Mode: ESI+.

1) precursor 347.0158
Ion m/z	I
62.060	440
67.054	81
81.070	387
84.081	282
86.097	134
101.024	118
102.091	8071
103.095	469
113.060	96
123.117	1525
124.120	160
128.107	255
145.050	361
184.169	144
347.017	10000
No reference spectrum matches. Ranked ion formulas (unconfirmed): C13H17BrClN2O2+ (score 0.21, explains 75%). By mass alone: 123.117 C9H15+, 102.091 C5H12NO+, 62.060 C2H8NO+. Retention 64 s.

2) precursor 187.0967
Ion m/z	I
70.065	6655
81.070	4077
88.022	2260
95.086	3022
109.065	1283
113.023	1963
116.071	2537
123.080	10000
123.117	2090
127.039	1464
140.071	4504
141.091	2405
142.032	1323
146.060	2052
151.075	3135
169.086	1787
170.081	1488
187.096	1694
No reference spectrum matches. Formula: undetermined. Mass differences fit H2O to 169.086, 2 H2O to 151.075, CH2O2 to 141.091, CH2O2 + H2O to 123.080. By mass alone: 141.091 C8H13O2+, 140.071 C7H10NO2+, 127.039 C6H7O3+, 123.080 C8H11O+, 116.071 C5H10NO2+, 113.023 C5H5O3+, 109.065 C7H9O+, 95.086 C7H11+, 81.070 C6H9+, 70.065 C4H8N+. Retention 64 s.

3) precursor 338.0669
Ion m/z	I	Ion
118.065	337
130.065	393
146.060	562	C9H8NO+
158.060	915	C10H8NO+
162.079	259
163.087	498	C9H11N2O+
175.087	460	C10H11N2O+
176.071	792	C10H10NO2+
184.170	567
206.037	710	C11H9ClNO+
219.032	629	C11H8ClN2O+
255.009	894	C11H9Cl2N2O+ loss of CH9NO3
273.019	10000	C11H11Cl2N2O2+ loss of CH7NO2
274.023	695
285.019	7310	C12H11Cl2N2O2+ loss of 2 H2O + NH3
286.022	551
303.030	2847	C12H13Cl2N2O3+ loss of H2O + NH3
304.033	235
Ion C12H18Cl2N3O4+, likely [M+NH4]+ of C12H14Cl2N2O4; structure open. Likely class: Benzene and substituted derivatives. Estimated probability 0.86. Retention 64 s.
Structure candidates for C12H14Cl2N2O4 [M+NH4]+, most likely first: 0.18 NC(=O)c1ccc(C(O)C(CO)NC(=O)C(Cl)Cl)cc1; 0.12 O=CNc1ccc(C(O)C(CO)NC(=O)C(Cl)Cl)cc1 (in silico); 0.70 not listed

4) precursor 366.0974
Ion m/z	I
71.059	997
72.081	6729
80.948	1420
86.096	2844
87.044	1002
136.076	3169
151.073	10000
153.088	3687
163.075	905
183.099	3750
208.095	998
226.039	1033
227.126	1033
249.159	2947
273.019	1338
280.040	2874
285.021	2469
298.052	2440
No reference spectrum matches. Formula: undetermined. By mass alone: 136.076 C8H10NO+, 87.044 C4H7O2+, 86.096 C5H12N+, 72.081 C4H10N+. Retention 65 s.

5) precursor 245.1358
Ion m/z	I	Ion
124.039	189
125.023	281
138.128	260
142.050	169
151.073	2898
163.073	385
165.088	10000	C6H9N6+ loss of C2H8O3
166.093	272
181.083	364
183.099	347
184.133	920
185.137	205
195.099	6562	C7H11N6O+ loss of CH6O2
196.102	236
213.109	379
226.144	153
227.125	2322	C8H15N6O2+ loss of H2O
245.135	154	C8H17N6O3+ precursor
Ion C8H17N6O3+, likely [M+H]+ of C8H16N6O3; structure open. Estimated probability 0.70. Retention 65 s.
Structure candidates for C8H16N6O3 [M+H]+, most likely first: 0.30 COCNc1nc(NCO)nc(NCOC)n1; 0.18 COCN(COC)c1nc(N)nc(NCO)n1; 0.52 not listed

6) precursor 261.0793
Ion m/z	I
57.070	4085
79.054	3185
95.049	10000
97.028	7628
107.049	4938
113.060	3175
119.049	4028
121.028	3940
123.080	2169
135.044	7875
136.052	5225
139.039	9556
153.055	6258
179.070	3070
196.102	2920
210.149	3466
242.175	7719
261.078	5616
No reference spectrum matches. Formula: undetermined. By mass alone: 153.055 C8H9O3+, 139.039 C7H7O3+, 123.080 C8H11O+, 113.060 C6H9O2+, 107.049 C7H7O+, 97.028 C5H5O2+, 95.049 C6H7O+, 79.054 C6H7+, 57.070 C4H9+. Retention 66 s.

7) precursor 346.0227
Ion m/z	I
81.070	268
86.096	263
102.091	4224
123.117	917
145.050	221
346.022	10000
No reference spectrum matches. Formula: undetermined. By mass alone: 145.050 C6H9O4+, 123.117 C9H15+, 102.091 C5H12NO+, 86.096 C5H12N+, 81.070 C6H9+. Retention 66 s.

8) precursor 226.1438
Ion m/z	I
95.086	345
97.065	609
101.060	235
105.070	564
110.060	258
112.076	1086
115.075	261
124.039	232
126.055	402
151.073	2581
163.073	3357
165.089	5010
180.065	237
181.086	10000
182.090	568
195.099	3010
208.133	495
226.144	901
Ion C12H20NO3+, likely [M+H]+ of C12H19NO3; structure open. Some main peaks are unassigned, so the spectrum may be mixed. Retention 67 s.

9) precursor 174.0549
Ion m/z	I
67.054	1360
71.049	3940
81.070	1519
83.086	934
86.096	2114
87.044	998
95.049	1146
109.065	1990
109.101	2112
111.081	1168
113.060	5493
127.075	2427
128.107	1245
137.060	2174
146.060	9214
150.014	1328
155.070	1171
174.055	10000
Ion C10H8NO2+, likely [M+H]+ of C10H7NO2; structure open. Retention 68 s.

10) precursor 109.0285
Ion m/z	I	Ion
53.039	1980	C4H5+ loss of C2O2
54.042	74
55.055	56
65.039	69
67.054	911
77.999	81
79.054	356
80.049	156
81.034	4238	C5H5O+ loss of CO
81.070	806
82.037	147
82.065	199
86.006	69
87.004	865
91.054	65
92.049	91
96.009	88
109.028	10000	C6H5O2+ precursor
[M+H-H2O]+ of C6H6O3; a weak lead is 5-Hydroxymethyl-2-furancarboxaldehyde, O=Cc1ccc(CO)o1 or something close to it. Estimated probability 0.55. Retention 68 s.
Structure candidates, most likely first: 0.27 5-Hydroxymethyl-2-furancarboxaldehyde, O=Cc1ccc(CO)o1 as [M+H-H2O]+; 0.04 1,4-benzoquinone, O=C1C=CC(=O)C=C1 as [M+H]+; 0.69 not listed

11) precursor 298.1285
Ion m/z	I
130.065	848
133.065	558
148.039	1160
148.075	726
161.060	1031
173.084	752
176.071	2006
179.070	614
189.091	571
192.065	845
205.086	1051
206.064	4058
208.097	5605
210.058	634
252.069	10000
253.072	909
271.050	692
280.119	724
Tentative composition C14H20NO6+. Retention 68 s.

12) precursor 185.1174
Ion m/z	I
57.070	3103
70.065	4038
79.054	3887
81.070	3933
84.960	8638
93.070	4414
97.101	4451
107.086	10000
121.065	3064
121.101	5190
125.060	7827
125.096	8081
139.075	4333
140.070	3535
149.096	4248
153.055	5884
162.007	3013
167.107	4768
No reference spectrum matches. Formula: undetermined. Mass differences fit H2O to 167.107, C2H6O to 139.075, C2H4O2 to 125.096, CH2O2 + H2O to 121.101. By mass alone: 140.070 C7H10NO2+, 125.096 C8H13O+, 125.060 C7H9O2+, 121.101 C9H13+, 107.086 C8H11+, 97.101 C7H13+, 93.070 C7H9+, 81.070 C6H9+, 79.054 C6H7+, 57.070 C4H9+. Retention 69 s.

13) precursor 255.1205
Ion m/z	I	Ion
57.070	3057	C4H9+
69.070	2042	C5H9+
71.086	1666	C5H11+
74.096	4312
81.070	1919	C6H9+
83.086	2637	C6H11+
95.086	1860	C7H11+
97.101	1865	C7H13+
109.101	1709	C8H13+
121.101	1357	C9H13+
135.117	1350	C10H15+
149.132	1599
165.066	2402
194.081	1355
195.077	1587
195.138	3337
219.211	1851
255.120	10000	C11H20NaO5+ precursor
Tentative composition C11H20NaO5+. This spectrum alone may not be enough to confirm it. Estimated probability 0.54. Retention 70 s.

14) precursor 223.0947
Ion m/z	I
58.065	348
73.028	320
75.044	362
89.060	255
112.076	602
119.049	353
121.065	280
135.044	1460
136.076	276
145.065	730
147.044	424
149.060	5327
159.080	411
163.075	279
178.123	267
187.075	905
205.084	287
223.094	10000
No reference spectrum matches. Formula: undetermined. By mass alone: 121.065 C8H9O+, 112.076 C6H10NO+, 75.044 C3H7O2+, 73.028 C3H5O2+, 58.065 C3H8N+. Retention 71 s.

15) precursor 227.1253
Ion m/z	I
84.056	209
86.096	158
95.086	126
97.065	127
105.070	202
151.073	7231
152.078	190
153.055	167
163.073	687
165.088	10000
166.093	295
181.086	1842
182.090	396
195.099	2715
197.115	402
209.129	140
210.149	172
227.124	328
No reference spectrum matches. Formula: undetermined. Mass differences fit CH4O to 195.099. Retention 71 s.

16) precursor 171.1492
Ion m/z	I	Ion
55.055	756	C4H7+
69.070	599	C5H9+
72.044	3525	C3H6NO+ loss of C6H13N
83.086	1368	C6H11+ loss of C3H8N2O
89.071	6416	C3H9N2O+ loss of C6H10
97.065	552	C6H9O+ loss of C3H10N2
97.101	591	C7H13+ loss of C2H6N2O
107.086	620	C8H11+ loss of CH8N2O
111.044	1982
125.060	1141
125.096	646	C8H13O+ loss of CH6N2
126.091	763	C7H12NO+ loss of C2H7N
139.039	526
148.977	945
153.055	865
153.091	673
154.086	693
171.149	10000	C9H19N2O+ precursor
Ion C9H19N2O+, likely [M+H]+ of C9H18N2O; structure open. This scan alone may not settle the call. Estimated probability 0.85. Retention 71 s.

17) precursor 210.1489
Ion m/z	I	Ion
95.049	1070	C6H7O+
98.096	507	C6H12N+
105.034	892	C7H5O+
113.035	479
113.060	10000	C6H9O2+ loss of C6H11N
121.065	574	C8H9O+ loss of C4H11NO
123.044	1159	C7H7O2+ loss of C5H13N
141.102	790
149.060	2068
154.050	511
164.069	508
165.055	1249
168.066	500
169.097	474
191.070	977
193.049	854
193.100	451
210.149	6470	C12H20NO2+ precursor
Ion formula C12H20NO2+; adduct and structure open. This scan alone may not settle the call. Estimated probability 0.96. Retention 71 s.

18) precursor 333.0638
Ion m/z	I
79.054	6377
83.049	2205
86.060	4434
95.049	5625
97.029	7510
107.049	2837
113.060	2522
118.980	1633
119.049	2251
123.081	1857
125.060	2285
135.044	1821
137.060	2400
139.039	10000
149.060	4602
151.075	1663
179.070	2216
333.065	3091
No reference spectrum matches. Ranked ion formulas (unconfirmed): C16H14ClN2O4+ (score 0.14, explains 96%). By mass alone: 139.039 C7H7O3+, 137.060 C8H9O2+, 125.060 C7H9O2+, 123.081 C8H11O+, 113.060 C6H9O2+, 107.049 C7H7O+, 97.029 C5H5O2+, 95.049 C6H7O+, 86.060 C4H8NO+, 83.049 C5H7O+, 79.054 C6H7+. Retention 72 s.

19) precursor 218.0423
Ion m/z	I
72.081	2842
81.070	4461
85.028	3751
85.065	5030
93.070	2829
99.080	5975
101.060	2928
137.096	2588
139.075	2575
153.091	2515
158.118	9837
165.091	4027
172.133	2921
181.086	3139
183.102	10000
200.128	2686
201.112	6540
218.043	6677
Ion formula C9H9NNaO4+; adduct and structure open. This scan alone may not settle the call. Some main peaks are unassigned, so the spectrum may be mixed. Retention 72 s.

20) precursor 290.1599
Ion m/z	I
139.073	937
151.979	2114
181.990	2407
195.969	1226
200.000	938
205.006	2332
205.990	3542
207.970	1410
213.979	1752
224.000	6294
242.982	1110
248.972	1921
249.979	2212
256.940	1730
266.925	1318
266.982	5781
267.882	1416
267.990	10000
Ion formula C13H24NO6+; adduct and structure open. This scan alone may not settle the call. Some main peaks are unassigned, so the spectrum may be mixed. Retention 72 s.

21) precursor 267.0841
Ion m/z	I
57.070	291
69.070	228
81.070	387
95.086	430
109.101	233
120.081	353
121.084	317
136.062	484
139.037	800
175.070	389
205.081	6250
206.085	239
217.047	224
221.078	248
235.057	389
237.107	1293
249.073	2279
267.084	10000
Ion C11H16NaO6+, likely [M+Na]+ of C11H16O6; structure open. Retention 73 s.

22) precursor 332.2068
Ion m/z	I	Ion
79.054	4451	C6H7+
83.049	2224	C5H7O+
86.060	9097
95.049	4658	C6H7O+
97.028	5488	C5H5O2+
107.049	2620	C7H7O+
113.060	3008	C6H9O2+
119.049	1742	C8H7O+
123.080	1289	C8H11O+
125.059	1606	C7H9O2+
135.044	1598	C8H7O2+
136.062	1919
137.060	1586	C8H9O2+
139.039	7778	C7H7O3+
149.060	10000	C9H9O2+
151.075	1849	C9H11O2+
179.070	1489	C10H11O3+
226.039	1770
Tentative composition C16H30NO6+. This scan alone may not settle the call. Estimated probability 0.85. Retention 76 s.

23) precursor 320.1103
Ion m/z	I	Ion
81.070	885	C6H9+
86.096	921	C5H12N+
120.058	3311	C8H8O+•
123.117	813	C9H15+
128.107	1916	C7H14NO+
151.073	829	C7H12NaO2+
201.052	942	C10H10NaO3+
208.028	873
220.085	994
226.039	2162
229.091	1772
245.092	1609
252.018	1285
273.019	1156
275.081	1006
285.019	780
302.100	2918	C14H17NNaO5+ loss of H2O
320.110	10000	C14H19NNaO6+ precursor
Ion C14H19NNaO6+, likely [M+Na]+ of C14H19NO6; structure open. Estimated probability 0.77. Retention 77 s.

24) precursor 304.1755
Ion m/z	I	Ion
69.034	361
113.060	10000	C6H9O2+
114.063	322
118.065	255
130.065	245
144.045	233
146.060	244
158.060	344
163.087	273
172.039	1140
176.071	220
190.050	588
215.082	242
257.006	214
274.022	341
275.016	1272
287.016	759
287.060	241
Likely C=C(C)C(=O)OCCOCCOCCOC(=O)C(=C)C (C14H22O6, [M+NH4]+). Likely class: Carboxylic acids and derivatives. Estimated probability 0.72. Retention 77 s.
Structure candidates for C14H22O6 [M+NH4]+, most likely first: 0.72 C=C(C)C(=O)OCCOCCOCCOC(=O)C(=C)C; 0.28 not listed

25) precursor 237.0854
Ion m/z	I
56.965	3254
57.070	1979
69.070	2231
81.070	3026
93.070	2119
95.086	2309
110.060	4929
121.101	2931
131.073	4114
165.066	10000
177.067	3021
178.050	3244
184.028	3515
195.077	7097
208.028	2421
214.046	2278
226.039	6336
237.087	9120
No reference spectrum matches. Formula: undetermined. By mass alone: 110.060 C6H8NO+, 95.086 C7H11+, 93.070 C7H9+, 81.070 C6H9+, 69.070 C5H9+, 57.070 C4H9+. Retention 78 s.

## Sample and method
Acquired on: Q Exactive
This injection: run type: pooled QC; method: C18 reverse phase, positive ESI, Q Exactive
Title: Chemical and Genetic Fungal Diversity
MassIVE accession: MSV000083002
